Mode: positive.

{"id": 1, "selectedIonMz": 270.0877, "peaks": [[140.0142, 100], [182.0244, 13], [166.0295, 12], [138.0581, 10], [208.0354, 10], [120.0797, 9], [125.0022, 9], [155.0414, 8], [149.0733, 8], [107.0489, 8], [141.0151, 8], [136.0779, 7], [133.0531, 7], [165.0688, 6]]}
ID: By mass alone: 120.0797 C8H10N+, 107.0489 C7H7O+. Formula: undetermined. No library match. Retention 0.6 min.

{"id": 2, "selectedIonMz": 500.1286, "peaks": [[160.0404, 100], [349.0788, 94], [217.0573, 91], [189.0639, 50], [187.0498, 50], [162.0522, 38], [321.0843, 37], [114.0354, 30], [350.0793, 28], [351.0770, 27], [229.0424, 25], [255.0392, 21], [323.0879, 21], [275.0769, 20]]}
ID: Formula: undetermined. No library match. Retention 0.6 min.

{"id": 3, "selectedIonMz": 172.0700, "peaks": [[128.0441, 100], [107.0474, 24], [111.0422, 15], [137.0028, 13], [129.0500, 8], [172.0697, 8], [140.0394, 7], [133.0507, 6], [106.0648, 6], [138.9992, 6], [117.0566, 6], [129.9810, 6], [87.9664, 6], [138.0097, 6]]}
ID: By mass alone: 106.0648 C7H8N+. Formula: undetermined. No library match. Retention 0.7 min.

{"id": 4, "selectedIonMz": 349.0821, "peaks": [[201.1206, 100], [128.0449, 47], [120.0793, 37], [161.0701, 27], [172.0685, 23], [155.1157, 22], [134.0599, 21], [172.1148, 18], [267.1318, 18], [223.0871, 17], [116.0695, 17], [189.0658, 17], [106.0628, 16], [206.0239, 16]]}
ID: By mass alone: 116.0695 C5H10NO2+. Formula: undetermined. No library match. Retention 0.7 min.

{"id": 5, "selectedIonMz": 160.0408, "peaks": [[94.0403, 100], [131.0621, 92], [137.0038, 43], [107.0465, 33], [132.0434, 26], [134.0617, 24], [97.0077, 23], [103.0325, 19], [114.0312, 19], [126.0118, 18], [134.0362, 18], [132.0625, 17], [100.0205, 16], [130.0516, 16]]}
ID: Mass differences fit C2H4O2 to 100.0205. Formula: undetermined. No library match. Retention 0.7 min.

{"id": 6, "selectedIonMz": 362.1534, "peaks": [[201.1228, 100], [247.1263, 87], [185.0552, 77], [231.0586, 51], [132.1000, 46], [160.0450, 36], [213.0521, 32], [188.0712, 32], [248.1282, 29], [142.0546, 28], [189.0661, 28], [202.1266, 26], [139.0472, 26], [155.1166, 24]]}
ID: Formula: undetermined. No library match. Retention 0.9 min.

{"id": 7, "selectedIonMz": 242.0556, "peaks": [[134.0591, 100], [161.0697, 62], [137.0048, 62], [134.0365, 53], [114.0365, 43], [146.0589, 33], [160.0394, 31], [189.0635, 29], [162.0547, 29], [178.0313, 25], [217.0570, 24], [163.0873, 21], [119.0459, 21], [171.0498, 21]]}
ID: Formula: undetermined. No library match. Retention 1.1 min.

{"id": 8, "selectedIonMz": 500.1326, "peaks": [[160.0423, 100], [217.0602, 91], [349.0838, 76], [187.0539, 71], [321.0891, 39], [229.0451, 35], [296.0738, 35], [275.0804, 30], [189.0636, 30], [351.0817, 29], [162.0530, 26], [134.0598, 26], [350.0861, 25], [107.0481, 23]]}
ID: Formula: undetermined. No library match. Retention 1.2 min.

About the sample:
Listed for the study as a whole: Homo sapiens, Rattus norvegicus
MS platform: maXis
Preparation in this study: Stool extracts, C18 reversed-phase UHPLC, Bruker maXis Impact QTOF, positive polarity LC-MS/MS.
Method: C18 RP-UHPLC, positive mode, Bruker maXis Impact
Material: stool
Study: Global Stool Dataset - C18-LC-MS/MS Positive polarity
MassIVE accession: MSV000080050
